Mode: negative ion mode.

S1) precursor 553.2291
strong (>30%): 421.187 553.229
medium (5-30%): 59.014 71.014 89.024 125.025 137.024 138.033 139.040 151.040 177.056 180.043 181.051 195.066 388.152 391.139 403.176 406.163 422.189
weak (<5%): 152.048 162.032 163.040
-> [M-H]- of C27H38O12; a weak lead is Ssioriside, COc1cc(CC(CO)C(COC2OCC(O)C(O)C2O)Cc2cc(OC)c(O)c(OC)c2)cc(OC)c1O or something close to it. Likely class: Lignan glycosides. Confidence 0.52. Energy setting: 27.5.
Fragment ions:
m/z 59.014 C2H3O2-
m/z 71.014 C3H3O2-
m/z 89.024 C3H5O3-
m/z 125.025 C6H5O3-
m/z 137.024 C7H5O3-
m/z 139.040 C7H7O3-
m/z 151.040 C8H7O3-
m/z 163.040 C9H7O3-
m/z 177.056 C10H9O3-
m/z 180.043 C9H8O4-•
m/z 181.051 C9H9O4-
m/z 195.066 C10H11O4-
m/z 406.163 C21H26O8-•
m/z 421.187 C22H29O8-
m/z 553.229 precursor
Chance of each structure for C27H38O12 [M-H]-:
Ssioriside, COc1cc(CC(CO)C(COC2OCC(O)C(O)C2O)Cc2cc(OC)c(O)c(OC)c2)cc(OC)c1O: 35%
something else: 65%

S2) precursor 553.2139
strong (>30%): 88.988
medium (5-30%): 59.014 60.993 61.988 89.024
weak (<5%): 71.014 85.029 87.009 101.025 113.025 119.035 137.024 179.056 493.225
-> Tentative formulas, best first: C36H29N2O4- 0.69. The first would be C36H30N2O4 as [M-H]-. If C36H29N2O4-: main product ions: 101.025 C4H5O3-, 89.024 C3H5O3-, 88.988 C2HO4-, 71.014 C3H3O2-, 60.993 CHO3-, 59.014 C2H3O2-. Energy setting: 27.5.

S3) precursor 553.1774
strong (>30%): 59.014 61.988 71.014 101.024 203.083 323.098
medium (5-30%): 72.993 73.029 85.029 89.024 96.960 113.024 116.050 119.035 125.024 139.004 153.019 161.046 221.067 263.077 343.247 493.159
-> Tentative composition C22H33O16-. Confidence 0.82. Energy setting: 27.5.
Fragment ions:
m/z 59.014 C2H3O2-
m/z 71.014 C3H3O2-
m/z 72.993 C2HO3-
m/z 73.029 C3H5O2-
m/z 85.029 C4H5O2-
m/z 89.024 C3H5O3-
m/z 101.024 C4H5O3-
m/z 113.024 C5H5O3-
m/z 119.035 C4H7O4-
m/z 125.024 C6H5O3-
m/z 153.019 C7H5O4-
m/z 161.046 C6H9O5-
m/z 221.067 C8H13O7-
m/z 263.077 C10H15O8-
m/z 323.098 C12H19O10-

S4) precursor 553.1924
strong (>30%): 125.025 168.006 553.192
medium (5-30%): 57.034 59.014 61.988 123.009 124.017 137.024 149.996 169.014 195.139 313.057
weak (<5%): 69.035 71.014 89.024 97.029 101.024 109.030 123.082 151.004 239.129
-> Tentative composition C26H33O13-. Confidence 0.58. Energy setting: 27.5.
Fragment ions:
m/z 57.034 C3H5O-
m/z 59.014 C2H3O2-
m/z 69.035 C4H5O-
m/z 71.014 C3H3O2-
m/z 89.024 C3H5O3-
m/z 97.029 C5H5O2-
m/z 101.024 C4H5O3-
m/z 109.030 C6H5O2-
m/z 123.082 C8H11O-
m/z 124.017 C6H4O3-•
m/z 125.025 C6H5O3-
m/z 137.024 C7H5O3-
m/z 168.006 C7H4O5-•
m/z 169.014 C7H5O5-
m/z 195.139 C12H19O2-
m/z 239.129 C13H19O4-
m/z 313.057 C13H13O9-
m/z 553.192 precursor

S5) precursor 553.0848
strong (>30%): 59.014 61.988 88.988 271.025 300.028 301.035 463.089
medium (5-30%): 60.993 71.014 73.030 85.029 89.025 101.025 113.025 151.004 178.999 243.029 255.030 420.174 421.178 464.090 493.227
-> Tentative composition C23H21O16-. Confidence 0.73. Energy setting: 27.5.
Fragment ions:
m/z 59.014 C2H3O2-
m/z 60.993 CHO3-
m/z 71.014 C3H3O2-
m/z 73.030 C3H5O2-
m/z 85.029 C4H5O2-
m/z 88.988 C2HO4-
m/z 89.025 C3H5O3-
m/z 101.025 C4H5O3-
m/z 113.025 C5H5O3-
m/z 300.028 C15H8O7-•
m/z 463.089 C21H19O12-

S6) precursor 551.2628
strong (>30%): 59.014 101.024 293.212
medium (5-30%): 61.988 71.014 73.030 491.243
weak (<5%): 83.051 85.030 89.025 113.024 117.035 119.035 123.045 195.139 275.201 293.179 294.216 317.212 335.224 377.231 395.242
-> By mass alone: 101.024 C4H5O3-, 73.030 C3H5O2-, 71.014 C3H3O2-, 59.014 C2H3O2-. Energy setting: 27.5.

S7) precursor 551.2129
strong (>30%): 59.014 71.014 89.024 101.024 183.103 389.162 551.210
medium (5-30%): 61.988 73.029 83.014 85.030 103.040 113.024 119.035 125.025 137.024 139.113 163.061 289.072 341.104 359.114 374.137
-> Neutral losses: C6H10O5 to 389.162. By mass alone: 163.061 C6H11O5-, 139.113 C9H15O-, 125.025 C6H5O3-, 119.035 C4H7O4-, 113.024 C5H5O3-, 103.040 C4H7O3-, 101.024 C4H5O3-, 89.024 C3H5O3-, 85.030 C4H5O2-, 83.014 C4H3O2-, 73.029 C3H5O2-, 71.014 C3H3O2-, 59.014 C2H3O2-. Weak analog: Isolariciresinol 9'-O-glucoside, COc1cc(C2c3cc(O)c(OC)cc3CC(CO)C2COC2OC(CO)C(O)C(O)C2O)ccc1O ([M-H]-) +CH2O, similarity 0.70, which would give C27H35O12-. Energy setting: 27.5.

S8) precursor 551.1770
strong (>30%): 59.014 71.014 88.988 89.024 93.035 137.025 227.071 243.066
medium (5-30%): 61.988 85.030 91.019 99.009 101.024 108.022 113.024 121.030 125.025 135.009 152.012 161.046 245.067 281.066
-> Tentative composition C26H31O13-. Confidence 0.90. Energy setting: 27.5.
Fragment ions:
m/z 59.014 C2H3O2-
m/z 71.014 C3H3O2-
m/z 85.030 C4H5O2-
m/z 88.988 C2HO4-
m/z 89.024 C3H5O3-
m/z 93.035 C6H5O-
m/z 99.009 C4H3O3-
m/z 101.024 C4H5O3-
m/z 108.022 C6H4O2-•
m/z 113.024 C5H5O3-
m/z 121.030 C7H5O2-
m/z 125.025 C6H5O3-
m/z 137.025 C7H5O3-
m/z 152.012 C7H4O4-•
m/z 161.046 C6H9O5-
m/z 227.071 C14H11O3-
m/z 243.066 C14H11O4-
m/z 245.067 C10H13O7-

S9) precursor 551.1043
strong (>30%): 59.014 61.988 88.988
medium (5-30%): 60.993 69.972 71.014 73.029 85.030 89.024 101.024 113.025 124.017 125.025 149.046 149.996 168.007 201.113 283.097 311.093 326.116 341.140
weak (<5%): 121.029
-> Tentative composition C24H23O15-. Confidence 0.61. Energy setting: 27.5.
Fragment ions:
m/z 59.014 C2H3O2-
m/z 60.993 CHO3-
m/z 71.014 C3H3O2-
m/z 73.029 C3H5O2-
m/z 85.030 C4H5O2-
m/z 88.988 C2HO4-
m/z 89.024 C3H5O3-
m/z 101.024 C4H5O3-
m/z 113.025 C5H5O3-
m/z 121.029 C7H5O2-
m/z 125.025 C6H5O3-
m/z 149.046 C5H9O5-
m/z 168.007 C7H4O5-•
m/z 283.097 C17H15O4-
m/z 311.093 C18H15O5-
m/z 326.116 C19H18O5-•
m/z 341.140 C20H21O5-

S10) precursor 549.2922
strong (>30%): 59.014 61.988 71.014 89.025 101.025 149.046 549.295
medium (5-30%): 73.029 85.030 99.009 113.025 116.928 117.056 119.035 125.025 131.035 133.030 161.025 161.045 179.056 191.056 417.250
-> The ion is C26H45O12-. Confidence 1.00. Energy setting: 27.5.
Fragment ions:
m/z 59.014 C2H3O2-
m/z 71.014 C3H3O2-
m/z 73.029 C3H5O2-
m/z 85.030 C4H5O2-
m/z 89.025 C3H5O3-
m/z 99.009 C4H3O3-
m/z 101.025 C4H5O3-
m/z 113.025 C5H5O3-
m/z 117.056 C5H9O3-
m/z 119.035 C4H7O4-
m/z 125.025 C6H5O3-
m/z 131.035 C5H7O4-
m/z 133.030 C8H5O2-
m/z 149.046 C5H9O5-
m/z 161.025 C9H5O3-
m/z 161.045 C6H9O5-
m/z 179.056 C6H11O6-
m/z 191.056 C7H11O6-
m/z 417.250 C21H37O8-
m/z 549.295 precursor

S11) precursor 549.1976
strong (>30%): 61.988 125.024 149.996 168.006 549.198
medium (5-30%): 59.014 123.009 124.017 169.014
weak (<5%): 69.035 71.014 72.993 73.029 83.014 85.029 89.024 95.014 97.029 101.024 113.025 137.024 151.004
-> Tentative composition C27H33O12-. Confidence 0.59. Energy setting: 27.5.
Fragment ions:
m/z 59.014 C2H3O2-
m/z 69.035 C4H5O-
m/z 71.014 C3H3O2-
m/z 85.029 C4H5O2-
m/z 89.024 C3H5O3-
m/z 97.029 C5H5O2-
m/z 101.024 C4H5O3-
m/z 124.017 C6H4O3-•
m/z 125.024 C6H5O3-
m/z 137.024 C7H5O3-
m/z 168.006 C7H4O5-•
m/z 169.014 C7H5O5-
m/z 549.198 precursor

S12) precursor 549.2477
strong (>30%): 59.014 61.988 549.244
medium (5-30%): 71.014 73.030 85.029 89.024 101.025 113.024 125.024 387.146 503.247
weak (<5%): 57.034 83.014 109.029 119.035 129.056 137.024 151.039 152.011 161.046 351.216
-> By mass alone: 161.046 C6H9O5-, 137.024 C7H5O3-, 113.024 C5H5O3-, 101.025 C4H5O3-, 89.024 C3H5O3-, 85.029 C4H5O2-, 73.030 C3H5O2-, 71.014 C3H3O2-, 59.014 C2H3O2-. Energy setting: 27.5.

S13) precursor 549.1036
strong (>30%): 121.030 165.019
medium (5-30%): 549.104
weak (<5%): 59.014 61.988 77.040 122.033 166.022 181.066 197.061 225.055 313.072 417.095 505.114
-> [M-H]- of C28H22O12; a weak lead is O=C(O)c1ccc(C(=O)OCCOC(=O)c2ccc(C(=O)OCCOC(=O)c3ccc(C(=O)O)cc3)cc2)cc1 or something close to it. Confidence 0.50. Energy setting: 27.5.
Fragment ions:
m/z 59.014 C2H3O2-
m/z 121.030 C7H5O2-
m/z 165.019 C8H5O4-
m/z 549.104 precursor
Chance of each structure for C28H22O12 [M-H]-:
O=C(O)c1ccc(C(=O)OCCOC(=O)c2ccc(C(=O)OCCOC(=O)c3ccc(C(=O)O)cc3)cc2)cc1: 38%
something else: 62%

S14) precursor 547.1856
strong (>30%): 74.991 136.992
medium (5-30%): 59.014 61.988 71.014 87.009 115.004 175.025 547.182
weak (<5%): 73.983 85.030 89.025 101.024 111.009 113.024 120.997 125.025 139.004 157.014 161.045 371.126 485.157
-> By mass alone: 115.004 C4H3O4-, 87.009 C3H3O3-, 71.014 C3H3O2-, 59.014 C2H3O2-. Energy setting: 27.5.

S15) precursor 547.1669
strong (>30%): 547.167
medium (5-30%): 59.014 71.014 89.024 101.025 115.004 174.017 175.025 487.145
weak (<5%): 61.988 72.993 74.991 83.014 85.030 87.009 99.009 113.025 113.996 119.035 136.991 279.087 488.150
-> Tentative composition C23H31O15-. Confidence 0.77. Energy setting: 27.5.
Fragment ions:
m/z 59.014 C2H3O2-
m/z 71.014 C3H3O2-
m/z 72.993 C2HO3-
m/z 83.014 C4H3O2-
m/z 85.030 C4H5O2-
m/z 87.009 C3H3O3-
m/z 89.024 C3H5O3-
m/z 99.009 C4H3O3-
m/z 101.025 C4H5O3-
m/z 113.025 C5H5O3-
m/z 113.996 C4H2O4-•
m/z 115.004 C4H3O4-
m/z 119.035 C4H7O4-
m/z 174.017 C6H6O6-•
m/z 175.025 C6H7O6-
m/z 547.167 precursor

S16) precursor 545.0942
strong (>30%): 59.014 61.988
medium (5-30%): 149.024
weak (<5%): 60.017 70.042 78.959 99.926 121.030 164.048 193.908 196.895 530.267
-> Tentative formulas, best first: C17H27N2O14P2- 0.85. If C17H27N2O14P2-: peaks explained: 149.024 C8H5O3-, 59.014 C2H3O2-. Energy setting: 27.5.

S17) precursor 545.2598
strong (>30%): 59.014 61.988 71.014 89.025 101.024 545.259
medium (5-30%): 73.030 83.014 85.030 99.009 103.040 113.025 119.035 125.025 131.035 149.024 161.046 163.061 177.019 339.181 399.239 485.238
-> The ion is C26H41O12-. Confidence 0.99. Energy setting: 27.5.
Fragment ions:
m/z 59.014 C2H3O2-
m/z 71.014 C3H3O2-
m/z 73.030 C3H5O2-
m/z 83.014 C4H3O2-
m/z 85.030 C4H5O2-
m/z 89.025 C3H5O3-
m/z 99.009 C4H3O3-
m/z 101.024 C4H5O3-
m/z 103.040 C4H7O3-
m/z 113.025 C5H5O3-
m/z 119.035 C4H7O4-
m/z 125.025 C6H5O3-
m/z 131.035 C5H7O4-
m/z 149.024 C8H5O3-
m/z 161.046 C6H9O5-
m/z 163.061 C6H11O5-
m/z 177.019 C9H5O4-
m/z 399.239 C21H35O7-
m/z 545.259 precursor

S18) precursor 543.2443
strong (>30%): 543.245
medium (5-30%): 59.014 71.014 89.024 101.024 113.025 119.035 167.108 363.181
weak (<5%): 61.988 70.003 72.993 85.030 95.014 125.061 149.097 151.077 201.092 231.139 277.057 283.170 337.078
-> Tentative composition C26H39O12-. Confidence 0.70. Energy setting: 27.5.
Fragment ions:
m/z 59.014 C2H3O2-
m/z 71.014 C3H3O2-
m/z 72.993 C2HO3-
m/z 85.030 C4H5O2-
m/z 89.024 C3H5O3-
m/z 95.014 C5H3O2-
m/z 101.024 C4H5O3-
m/z 113.025 C5H5O3-
m/z 119.035 C4H7O4-
m/z 125.061 C7H9O2-
m/z 149.097 C10H13O-
m/z 151.077 C9H11O2-
m/z 167.108 C10H15O2-
m/z 201.092 C13H13O2-
m/z 231.139 C15H19O2-
m/z 277.057 C10H13O9-
m/z 283.170 C19H23O2-
m/z 337.078 C12H17O11-
m/z 543.245 precursor

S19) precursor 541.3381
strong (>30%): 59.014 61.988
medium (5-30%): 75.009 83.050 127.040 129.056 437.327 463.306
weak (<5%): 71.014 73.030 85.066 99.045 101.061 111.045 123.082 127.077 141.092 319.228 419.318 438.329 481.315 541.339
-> Tentative composition C29H49O9-. Confidence 0.61. Energy setting: 27.5.
Fragment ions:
m/z 59.014 C2H3O2-
m/z 75.009 C2H3O3-
m/z 83.050 C5H7O-
m/z 127.040 C6H7O3-
m/z 127.077 C7H11O2-
m/z 129.056 C6H9O3-
m/z 141.092 C8H13O2-
m/z 437.327 C26H45O5-
m/z 541.339 precursor

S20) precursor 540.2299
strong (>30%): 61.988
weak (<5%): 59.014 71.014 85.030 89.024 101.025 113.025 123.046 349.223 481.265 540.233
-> Tentative formulas, best first: C22H38NO14- 0.89; C35H30N3O3- 0.09. Energy setting: 27.5.

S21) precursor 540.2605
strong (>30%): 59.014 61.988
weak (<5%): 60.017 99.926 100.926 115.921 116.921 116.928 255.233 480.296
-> By mass alone: 59.014 C2H3O2-. Tentative formulas, best first: C30H38NO8- 0.87. Energy setting: 27.5.

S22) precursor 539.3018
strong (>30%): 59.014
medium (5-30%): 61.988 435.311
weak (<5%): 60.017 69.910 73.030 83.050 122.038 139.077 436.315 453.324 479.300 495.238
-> Tentative composition C32H43O7-. Confidence 0.88. Energy setting: 27.5.
Fragment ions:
m/z 59.014 C2H3O2-
Chance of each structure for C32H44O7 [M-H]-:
CC(=O)OC1CCC2(C)C3CCC4(C)C5C(CC4(C)C3=CCC2C1(C)C(=O)O)OC(=O)C5CC(=O)C=C(C)C: 12%
something else: 88%

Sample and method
Organism listed for the study: Laurus nobilis
Mass spectrometer: Q Exactive
Project: Reference metabolome of Laurus nobilis, several tissues, redundant spectra removed
